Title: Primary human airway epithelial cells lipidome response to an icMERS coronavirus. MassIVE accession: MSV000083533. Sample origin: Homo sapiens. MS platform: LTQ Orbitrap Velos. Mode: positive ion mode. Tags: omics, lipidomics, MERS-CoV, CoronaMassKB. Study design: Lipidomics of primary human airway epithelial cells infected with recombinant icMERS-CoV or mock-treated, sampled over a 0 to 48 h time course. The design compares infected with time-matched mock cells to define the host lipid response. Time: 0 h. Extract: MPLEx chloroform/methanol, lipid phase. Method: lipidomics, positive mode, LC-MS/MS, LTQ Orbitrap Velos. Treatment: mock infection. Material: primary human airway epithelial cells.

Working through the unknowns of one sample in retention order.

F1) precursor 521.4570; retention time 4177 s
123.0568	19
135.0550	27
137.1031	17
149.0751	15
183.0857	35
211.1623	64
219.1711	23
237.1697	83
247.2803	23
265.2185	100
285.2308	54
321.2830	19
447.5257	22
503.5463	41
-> Ion formula C33H61O4+; adduct and structure open. This scan alone may not settle the call.

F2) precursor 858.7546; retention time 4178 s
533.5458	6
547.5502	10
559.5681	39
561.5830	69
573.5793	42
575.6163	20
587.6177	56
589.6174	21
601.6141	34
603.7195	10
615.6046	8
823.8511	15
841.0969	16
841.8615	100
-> Best ion formula, uncertain: C54H100NO6+.

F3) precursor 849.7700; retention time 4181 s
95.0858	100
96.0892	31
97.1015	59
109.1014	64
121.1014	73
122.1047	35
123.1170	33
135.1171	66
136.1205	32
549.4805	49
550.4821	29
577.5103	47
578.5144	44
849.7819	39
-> Low-mass fragments fit 135.1171 C10H15+, 123.1170 C9H15+, 121.1014 C9H13+, 109.1014 C8H13+, 97.1015 C7H13+, 95.0858 C7H11+. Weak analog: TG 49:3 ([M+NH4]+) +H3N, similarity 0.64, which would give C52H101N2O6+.

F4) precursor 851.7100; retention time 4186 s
543.5443	4
547.5585	7
569.5248	78	C37H70NaO2+
570.5211	5
571.5555	20
575.5913	10
595.5626	8
597.5631	100	C41H73O2+
598.5319	6
623.6093	16	C42H80NaO+
625.6024	13
792.6044	4
834.7983	3
-> C53H96NaO6+; most likely C53H96O6 as [M+Na]+. No structure assigned. This scan alone may not settle the call. Confidence 0.90.

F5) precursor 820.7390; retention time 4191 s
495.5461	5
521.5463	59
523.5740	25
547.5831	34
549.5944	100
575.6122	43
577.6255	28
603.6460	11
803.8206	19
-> Ion formula C51H98NO6+; adduct and structure open. This scan alone may not settle the call.

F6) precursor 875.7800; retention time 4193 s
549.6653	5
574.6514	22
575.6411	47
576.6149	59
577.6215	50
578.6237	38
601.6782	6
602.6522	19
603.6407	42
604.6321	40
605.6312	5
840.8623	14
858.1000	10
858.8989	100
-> Best ion formula, uncertain: C54H103N2O6+. This ion alone may not settle the call.

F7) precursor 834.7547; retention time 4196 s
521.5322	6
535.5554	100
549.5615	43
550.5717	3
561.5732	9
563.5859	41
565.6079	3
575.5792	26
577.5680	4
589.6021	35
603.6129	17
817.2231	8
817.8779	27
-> Best ion formula, uncertain: C52H100NO6+.

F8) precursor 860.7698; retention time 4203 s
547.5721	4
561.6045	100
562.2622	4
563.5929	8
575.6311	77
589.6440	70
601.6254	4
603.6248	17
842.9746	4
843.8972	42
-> Ion formula C54H102NO6+; adduct and structure open. This scan alone may not settle the call.

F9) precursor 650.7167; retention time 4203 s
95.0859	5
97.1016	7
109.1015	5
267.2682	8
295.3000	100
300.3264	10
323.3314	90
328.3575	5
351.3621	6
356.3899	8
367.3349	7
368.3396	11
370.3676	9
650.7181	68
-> Low-mass fragments fit 109.1015 C8H13+, 97.1016 C7H13+. Tentative formulas, best first: C44H92NO+, score 0.43.

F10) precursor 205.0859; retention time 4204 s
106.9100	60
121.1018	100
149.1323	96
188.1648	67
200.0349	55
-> Best ion formula, uncertain: C12H13O3+.

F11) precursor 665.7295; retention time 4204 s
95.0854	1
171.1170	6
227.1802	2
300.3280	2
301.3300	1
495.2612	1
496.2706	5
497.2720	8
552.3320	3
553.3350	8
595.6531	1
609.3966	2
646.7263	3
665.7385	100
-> Low-mass fragments fit 171.1170 C13H15+, 95.0854 C7H11+.

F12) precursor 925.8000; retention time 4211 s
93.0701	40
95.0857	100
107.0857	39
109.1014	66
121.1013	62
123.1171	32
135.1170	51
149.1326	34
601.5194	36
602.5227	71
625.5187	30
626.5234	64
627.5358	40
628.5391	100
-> Best ion formula, uncertain: C59H106NO6+. The selected precursor is its M+1 isotope peak. Confidence 0.80.

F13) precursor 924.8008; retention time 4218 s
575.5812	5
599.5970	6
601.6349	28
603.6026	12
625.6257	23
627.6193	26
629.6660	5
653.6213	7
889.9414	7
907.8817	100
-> Best ion formula, uncertain: C59H106NO6+. Some main peaks are unassigned, so the spectrum may be mixed.

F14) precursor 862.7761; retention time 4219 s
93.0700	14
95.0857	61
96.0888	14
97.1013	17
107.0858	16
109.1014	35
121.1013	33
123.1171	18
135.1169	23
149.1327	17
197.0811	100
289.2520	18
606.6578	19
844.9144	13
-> Low-mass fragments fit 149.1327 C11H17+, 135.1169 C10H15+, 123.1171 C9H15+, 121.1013 C9H13+, 109.1014 C8H13+, 107.0858 C8H11+, 97.1013 C7H13+, 95.0857 C7H11+, 93.0700 C7H9+.

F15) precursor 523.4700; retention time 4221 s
95.0857	22	C7H11+
97.1014	7	C7H13+
109.1013	15	C8H13+
111.1170	6	C8H15+
123.1170	10	C9H15+
125.1325	1	C9H17+
137.1326	6	C10H17+
151.1483	2	C11H19+
165.1639	1
193.1949	2	C14H25+
211.2059	15	C14H27O+
221.2262	2	C16H29+
239.2373	10	C16H31O+
523.4730	100	C33H63O4+ (precursor)
-> Best ion formula, uncertain: C33H63O4+.

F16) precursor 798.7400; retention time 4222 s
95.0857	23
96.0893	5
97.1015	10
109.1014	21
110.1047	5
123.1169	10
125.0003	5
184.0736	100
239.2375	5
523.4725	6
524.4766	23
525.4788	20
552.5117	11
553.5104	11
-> Low-mass fragments fit 123.1169 C9H15+, 109.1014 C8H13+, 97.1015 C7H13+, 95.0857 C7H11+.

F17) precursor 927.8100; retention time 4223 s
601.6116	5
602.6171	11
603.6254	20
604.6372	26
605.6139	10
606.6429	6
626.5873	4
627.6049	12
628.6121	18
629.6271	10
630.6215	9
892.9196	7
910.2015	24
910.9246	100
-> Best ion formula, uncertain: C58H107N2O6+. This ion alone may not settle the call. Some main peaks are unassigned, so the spectrum may be mixed.

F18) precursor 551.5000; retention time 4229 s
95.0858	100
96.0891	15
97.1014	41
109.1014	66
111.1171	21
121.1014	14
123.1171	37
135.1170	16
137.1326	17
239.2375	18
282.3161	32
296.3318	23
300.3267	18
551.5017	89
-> Low-mass fragments fit 137.1326 C10H17+, 135.1170 C10H15+, 123.1171 C9H15+, 121.1014 C9H13+, 111.1171 C8H15+, 109.1014 C8H13+, 97.1014 C7H13+, 95.0858 C7H11+.

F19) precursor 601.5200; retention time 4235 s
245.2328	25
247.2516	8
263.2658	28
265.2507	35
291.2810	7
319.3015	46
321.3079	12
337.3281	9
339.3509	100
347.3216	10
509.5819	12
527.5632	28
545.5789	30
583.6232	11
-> Best ion formula, uncertain: C39H69O4+.

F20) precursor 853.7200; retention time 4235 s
95.0857	2	C7H11+
109.1011	1	C8H13+
123.1167	1	C9H15+
135.1169	1	C10H15+
265.2519	1
549.4879	11
571.4706	12
575.5035	6
577.5196	6
597.4862	7	C37H66NaO4+
599.5021	7
603.5361	3
625.5181	3	C39H70NaO4+
853.7266	100	C53H98NaO6+ (precursor)
-> Best ion formula, uncertain: C53H98NaO6+.

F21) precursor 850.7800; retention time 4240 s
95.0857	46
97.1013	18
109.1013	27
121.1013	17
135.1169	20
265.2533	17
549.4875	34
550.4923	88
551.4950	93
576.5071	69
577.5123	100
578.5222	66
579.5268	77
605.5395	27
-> Best ion formula, uncertain: C53H102NO6+. The selected precursor is its M+2 isotope peak.

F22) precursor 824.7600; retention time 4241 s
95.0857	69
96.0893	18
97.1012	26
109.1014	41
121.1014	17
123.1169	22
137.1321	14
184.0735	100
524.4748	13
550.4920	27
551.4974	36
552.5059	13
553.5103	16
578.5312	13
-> Low-mass fragments fit 137.1321 C10H17+, 123.1169 C9H15+, 121.1014 C9H13+, 109.1014 C8H13+, 97.1012 C7H13+, 95.0857 C7H11+.

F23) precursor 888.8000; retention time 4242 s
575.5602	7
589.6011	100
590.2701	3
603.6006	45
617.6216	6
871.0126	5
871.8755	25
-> Best ion formula, uncertain: C56H106NO6+.

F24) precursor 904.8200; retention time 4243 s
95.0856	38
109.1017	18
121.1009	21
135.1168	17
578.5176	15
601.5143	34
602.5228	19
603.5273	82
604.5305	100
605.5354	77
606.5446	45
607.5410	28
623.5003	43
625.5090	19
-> Low-mass fragments fit 135.1168 C10H15+, 121.1009 C9H13+, 109.1017 C8H13+, 95.0856 C7H11+.

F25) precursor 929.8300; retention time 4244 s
95.0858	78	C7H11+
109.1015	39	C8H13+
121.1014	35	C9H13+
602.5275	26	C39H70O4+•
603.5354	60	C39H71O4+
604.5357	54
605.5440	34	C34H73N2O6+
625.5187	48	C36H69N2O6+
628.5380	46
629.5427	100
630.5504	100	C40H72NO4+
631.5665	30
632.5604	28	C40H74NO4+
647.5059	34
-> Best ion formula, uncertain: C58H109N2O6+. This ion alone may not settle the call. Confidence 0.68.

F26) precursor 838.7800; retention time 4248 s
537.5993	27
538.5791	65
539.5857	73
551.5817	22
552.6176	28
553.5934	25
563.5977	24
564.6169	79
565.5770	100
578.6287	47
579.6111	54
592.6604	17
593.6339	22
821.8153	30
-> Best ion formula, uncertain: C52H102NO6+. The selected precursor is its M+2 isotope peak.

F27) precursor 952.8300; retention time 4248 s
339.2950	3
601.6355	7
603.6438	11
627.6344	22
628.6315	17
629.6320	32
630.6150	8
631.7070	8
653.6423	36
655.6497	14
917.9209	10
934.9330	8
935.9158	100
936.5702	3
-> Best ion formula, uncertain: C61H110NO6+.

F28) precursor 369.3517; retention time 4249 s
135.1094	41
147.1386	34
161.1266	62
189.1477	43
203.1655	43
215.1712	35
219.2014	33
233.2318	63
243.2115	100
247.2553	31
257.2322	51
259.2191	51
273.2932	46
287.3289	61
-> Best ion formula, uncertain: C27H45+. Some main peaks are unassigned, so the spectrum may be mixed.

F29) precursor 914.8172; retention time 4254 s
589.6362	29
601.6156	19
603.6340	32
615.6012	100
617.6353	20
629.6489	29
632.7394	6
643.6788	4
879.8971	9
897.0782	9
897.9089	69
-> Best ion formula, uncertain: C58H108NO6+. Some main peaks are unassigned, so the spectrum may be mixed.
